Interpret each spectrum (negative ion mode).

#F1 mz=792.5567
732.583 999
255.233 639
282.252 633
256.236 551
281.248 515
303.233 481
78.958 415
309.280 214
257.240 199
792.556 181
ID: Best ion formula, uncertain: C45H79NO8P-. The spectrum may be mixed. RT 374 s. Collision energy 40.

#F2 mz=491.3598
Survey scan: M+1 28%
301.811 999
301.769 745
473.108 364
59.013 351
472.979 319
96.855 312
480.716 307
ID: Best ion formula, uncertain: C26H51O8-. This scan alone may not settle the call. Much of the strong signal is not assigned to this ion. RT 311 s. Collision energy 40.

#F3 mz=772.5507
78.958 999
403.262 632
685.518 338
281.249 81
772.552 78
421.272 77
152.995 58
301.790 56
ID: Composition C42H79NO9P-; not identified further. RT 310 s. Collision energy 40.

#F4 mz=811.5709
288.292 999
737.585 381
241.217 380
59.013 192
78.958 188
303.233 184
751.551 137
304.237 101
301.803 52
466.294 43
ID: Composition C45H81NO9P-; not identified further. What was isolated is the M+1 isotope of that ion. The spectrum may be mixed. RT 331 s. Collision energy 40.

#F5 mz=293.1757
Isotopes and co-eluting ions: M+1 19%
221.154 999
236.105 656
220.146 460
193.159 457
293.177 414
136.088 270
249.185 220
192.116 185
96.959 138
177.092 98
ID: Precursor loses CO2 to 249.185. No formula scored well. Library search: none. RT 325 s. Collision energy 40.

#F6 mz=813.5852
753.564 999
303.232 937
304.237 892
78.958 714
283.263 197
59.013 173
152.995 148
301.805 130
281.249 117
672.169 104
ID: Composition C45H83NO9P-; not identified further. What was isolated is the M+1 isotope of that ion. RT 338 s. Collision energy 40.

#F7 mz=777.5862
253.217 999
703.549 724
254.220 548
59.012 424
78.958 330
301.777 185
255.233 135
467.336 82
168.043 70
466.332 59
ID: Composition C42H83NO9P-; not identified further. What was isolated is the M+1 isotope of that ion. RT 346 s. Collision energy 40.

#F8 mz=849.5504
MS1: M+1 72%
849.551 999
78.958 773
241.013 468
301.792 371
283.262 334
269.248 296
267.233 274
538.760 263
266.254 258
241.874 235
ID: Best ion formula, uncertain: C44H82O13P-. RT 303 s. Collision energy 40.

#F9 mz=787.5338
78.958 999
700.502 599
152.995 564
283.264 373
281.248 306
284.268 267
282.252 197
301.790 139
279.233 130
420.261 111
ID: Composition C42H77NO10P-; not identified further. What was isolated is the M+1 isotope of that ion. Confidence 0.98. RT 320 s. Collision energy 40.

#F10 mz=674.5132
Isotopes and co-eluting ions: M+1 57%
255.233 999 C16H31O2-
674.513 232 precursor
78.958 107
227.201 60 C14H27O2-
140.011 56 C2H7NO4P-
436.285 50
301.802 50
90.893 44
163.050 39
169.983 38
ID: Ion C37H73NO7P-, likely [M-H]- of C37H74NO7P; structure open. Confidence 0.92. RT 378 s. Collision energy 40.

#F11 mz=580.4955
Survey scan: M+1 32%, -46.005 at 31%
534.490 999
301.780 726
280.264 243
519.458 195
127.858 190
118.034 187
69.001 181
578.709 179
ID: Best ion formula, uncertain: C35H66NO5-. This scan alone may not settle the call. Much of the strong signal is not assigned to this ion. RT 329 s. Collision energy 40.

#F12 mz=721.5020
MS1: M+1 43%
255.233 999 C16H31O2-
721.504 395 precursor
78.958 156
301.780 117
121.882 67
339.869 66
ID: Best ion formula, uncertain: C38H74O10P-. RT 290 s. Collision energy 40.

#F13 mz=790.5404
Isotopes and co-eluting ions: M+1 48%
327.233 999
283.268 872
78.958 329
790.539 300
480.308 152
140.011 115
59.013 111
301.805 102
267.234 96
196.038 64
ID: Ion C45H77NO8P-, likely [M-H]- of C45H78NO8P; structure open. RT 356 s. Collision energy 40.

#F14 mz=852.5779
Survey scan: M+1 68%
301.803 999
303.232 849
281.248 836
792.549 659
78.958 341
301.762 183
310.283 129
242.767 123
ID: Composition C47H83NO10P-; not identified further. This scan alone may not settle the call. RT 318 s. Collision energy 40.

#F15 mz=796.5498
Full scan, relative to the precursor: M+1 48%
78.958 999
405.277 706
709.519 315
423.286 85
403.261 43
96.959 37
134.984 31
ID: Composition C44H79NO9P-; not identified further. RT 311 s. Collision energy 40.

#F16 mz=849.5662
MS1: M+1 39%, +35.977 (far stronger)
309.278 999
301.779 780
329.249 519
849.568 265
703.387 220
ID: Composition C48H82O10P-; not identified further. RT 291 s. Collision energy 40.

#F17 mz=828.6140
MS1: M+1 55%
281.249 999 C18H33O2-
754.575 670 C43H81NO7P- loss of C3H6O2
305.248 599 C20H33O2-
59.013 466
78.958 251
466.328 80 C23H49NO6P-
301.811 57
277.217 51 C18H29O2-
490.328 50
301.770 44
ID: A weak lead: PC O-36:3, C44H84NO7P, [M+CH3COO]-. Confidence 0.72. RT 371 s. Collision energy 40.

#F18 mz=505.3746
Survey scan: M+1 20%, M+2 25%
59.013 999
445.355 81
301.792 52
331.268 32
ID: Best ion formula, uncertain: C27H53O8-. This scan alone may not settle the call. RT 310 s. Collision energy 40.

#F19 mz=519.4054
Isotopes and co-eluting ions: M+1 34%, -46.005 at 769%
473.399 999 C31H53O3- loss of CH2O2
301.789 273
388.358 81
506.092 78
410.424 70
ID: Composition C32H55O5-; not identified further. This scan alone may not settle the call. Confidence 0.97. RT 346 s. Collision energy 40.

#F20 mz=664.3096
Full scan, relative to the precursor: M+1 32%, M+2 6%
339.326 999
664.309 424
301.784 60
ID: Candidate ion formulas, none certain: C30H51NO13P- (64% of fragment height). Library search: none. RT 369 s. Collision energy 40.

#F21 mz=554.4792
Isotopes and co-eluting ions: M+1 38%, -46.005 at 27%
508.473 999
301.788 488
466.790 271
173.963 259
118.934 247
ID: Best ion formula, uncertain: C33H64NO5-. Much of the strong signal is not assigned to this ion. RT 314 s. Collision energy 40.

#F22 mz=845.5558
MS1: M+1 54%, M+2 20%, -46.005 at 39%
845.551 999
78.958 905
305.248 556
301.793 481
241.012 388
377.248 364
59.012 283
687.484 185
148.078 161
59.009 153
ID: Best ion formula, uncertain: C45H82O12P-. RT 300 s. Collision energy 40.

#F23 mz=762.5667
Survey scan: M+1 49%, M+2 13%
253.217 999 C16H29O2-
702.544 519 C39H77NO7P- loss of C2H4O2
78.958 114
466.330 91 C23H49NO6P-
301.785 42
ID: A weak lead: PC O-32:1, C40H80NO7P, [M+HCOO]-. Confidence 0.66. RT 343 s. Collision energy 40.

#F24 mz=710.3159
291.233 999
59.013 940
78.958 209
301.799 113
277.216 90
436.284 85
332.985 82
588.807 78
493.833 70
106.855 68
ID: Candidate ion formulas, none certain: C33H48N3O14- (61% of fragment height). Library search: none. The spectrum may be mixed. RT 358 s. Collision energy 40.

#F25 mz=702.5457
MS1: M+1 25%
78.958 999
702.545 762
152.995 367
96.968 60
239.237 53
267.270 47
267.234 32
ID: Best ion formula, uncertain: C39H77NO7P-. RT 309 s. Collision energy 40.

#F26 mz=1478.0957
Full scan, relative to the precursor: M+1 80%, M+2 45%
281.248 999 C18H33O2-
750.545 845
303.233 578 C20H31O2-
726.546 563
464.315 111 C23H47NO6P-
196.039 97 C5H11NO5P-
776.563 77
301.788 58
700.528 50
256.084 49
ID: Best ion formula, uncertain: C84H155N2O14P2-. This ion alone may not settle the call. Confidence 0.86. RT 385 s. Collision energy 40.

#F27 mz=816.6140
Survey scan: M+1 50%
281.248 999 C18H33O2-
756.592 464 C43H83NO7P- loss of C2H4O2
78.958 157
307.264 108 C20H35O2-
492.346 43 C25H51NO6P-
152.995 40
301.805 33
ID: Best ion formula, uncertain: C45H87NO9P-. Confidence 0.65. RT 381 s. Collision energy 40.

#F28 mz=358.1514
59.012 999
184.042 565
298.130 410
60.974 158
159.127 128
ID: Best ion formula, uncertain: C16H24NO8-. RT 294 s. Collision energy 40.

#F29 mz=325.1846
325.184 999 precursor
183.011 432 C8H7O3S- loss of C10H22
197.027 32 C9H9O3S- loss of C9H20
184.019 28
216.009 13
ID: [M-H]- of C18H30O3S; a weak lead is 4-dodecan-6-ylbenzenesulfonic acid, CCCCCCC(CCCCC)c1ccc(S(=O)(=O)O)cc1 or something close to it. Class: Benzene and substituted derivatives. Confidence 0.52. RT 309 s. Collision energy 40.
Ranked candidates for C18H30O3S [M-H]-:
  4-dodecan-3-ylbenzenesulfonic acid, CCCCCCCCCC(CC)c1ccc(S(=O)(=O)O)cc1, p=0.30
  4-dodecan-2-ylbenzenesulfonic acid, CCCCCCCCCCC(C)c1ccc(S(=O)(=O)O)cc1, p=0.09
  4-dodecan-6-ylbenzenesulfonic acid, CCCCCCC(CCCCC)c1ccc(S(=O)(=O)O)cc1, p=0.03
  4-(4,6,8-trimethylnonan-3-yl)benzenesulfonic acid, CCC(c1ccc(S(=O)(=O)O)cc1)C(C)CC(C)CC(C)C, p=0.03
  not listed, p=0.55

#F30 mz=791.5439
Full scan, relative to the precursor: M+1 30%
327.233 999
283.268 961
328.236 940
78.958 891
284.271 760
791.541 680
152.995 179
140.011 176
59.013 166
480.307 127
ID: Composition C45H77NO8P-; not identified further. What was isolated is the M+1 isotope of that ion. RT 352 s. Collision energy 40.

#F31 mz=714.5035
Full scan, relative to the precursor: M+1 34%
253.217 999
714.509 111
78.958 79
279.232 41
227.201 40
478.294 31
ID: No formula scored well. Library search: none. RT 285 s. Collision energy 40.

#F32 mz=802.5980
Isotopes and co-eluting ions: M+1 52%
281.248 999 C18H33O2-
728.561 485 C41H79NO7P- loss of C3H6O2
59.013 223
78.958 160
253.217 141 C16H29O2-
255.235 54
464.313 53 C23H47NO6P-
ID: Probably PC O-34:2, C42H82NO7P, as [M+CH3COO]-. Confidence 0.80. RT 371 s. Collision energy 40.

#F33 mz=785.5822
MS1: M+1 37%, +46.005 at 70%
281.249 999 C18H33O2-
728.557 545 C41H79NO7P- loss of C2H3NO
368.484 144
241.356 136
91.360 134
83.902 129
270.639 124
ID: Best ion formula, uncertain: C43H82N2O8P-. Confidence 0.84. RT 370 s. Collision energy 40.

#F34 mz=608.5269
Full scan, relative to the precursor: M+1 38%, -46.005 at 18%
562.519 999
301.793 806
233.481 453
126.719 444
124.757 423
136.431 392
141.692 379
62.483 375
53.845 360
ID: Best ion formula, uncertain: C37H70NO5-. This scan alone may not settle the call. Much of the strong signal is not assigned to this ion. RT 364 s. Collision energy 40.

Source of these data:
Source: Homo sapiens; Rickettsia parkeri
MS platform: Thermo Q Exactive HF hybrid Orbitrap
Preparation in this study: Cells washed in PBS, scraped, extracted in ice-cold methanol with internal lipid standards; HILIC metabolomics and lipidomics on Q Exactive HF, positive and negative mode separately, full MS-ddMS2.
Time: 4 days
Treatment: Rickettsia parkeri infection
Strain: A549
Material: A549 cells
Title: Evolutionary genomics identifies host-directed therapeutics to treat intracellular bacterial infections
